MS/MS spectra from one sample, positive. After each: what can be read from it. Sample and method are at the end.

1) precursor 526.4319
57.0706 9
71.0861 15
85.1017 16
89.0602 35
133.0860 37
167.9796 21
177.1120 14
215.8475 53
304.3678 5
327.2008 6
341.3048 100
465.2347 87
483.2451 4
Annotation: Peaks explained: 327.2008 C14H31O8+, 85.1017 C6H13+, 71.0861 C5H11+, 57.0706 C4H9+. Ion formula probably C27H60NO8+. Some main peaks are unassigned, so the spectrum may be mixed. It comes off at 20.1 min.

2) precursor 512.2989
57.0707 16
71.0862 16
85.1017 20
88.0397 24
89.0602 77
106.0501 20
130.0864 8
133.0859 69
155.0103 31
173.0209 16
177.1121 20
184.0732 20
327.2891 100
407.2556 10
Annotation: Main product ions: 327.2891 C20H39O3+, 155.0103 C3H8O5P+, 133.0859 C6H13O3+, 89.0602 C4H9O2+. Tentatively the lipid LPS 17:0 (C23H46NO9P, [M+H]+). Estimated probability 0.54. It comes off at 20.1 min.

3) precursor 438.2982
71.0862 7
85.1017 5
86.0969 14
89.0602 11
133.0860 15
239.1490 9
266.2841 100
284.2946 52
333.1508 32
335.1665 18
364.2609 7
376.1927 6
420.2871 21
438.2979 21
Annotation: Neutral losses: H2O to 420.2871. Main product ions: 420.2871 C21H43NO5P+, 284.2946 C18H38NO+, 266.2841 C18H36N+. Probably LPE O-16:1, C21H44NO6P, as [M+H]+. Estimated probability 0.89. It comes off at 20.1 min.

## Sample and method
Species: Euploea core
MS platform: Q Exactive
Study design: Untargeted metabolomics of a gut segment (midgut, MG1) from the butterfly Euploea core.
Data set: Euploeacore ECMG1gutsegment untargeted mzxml
Keywords: euploea core
Repository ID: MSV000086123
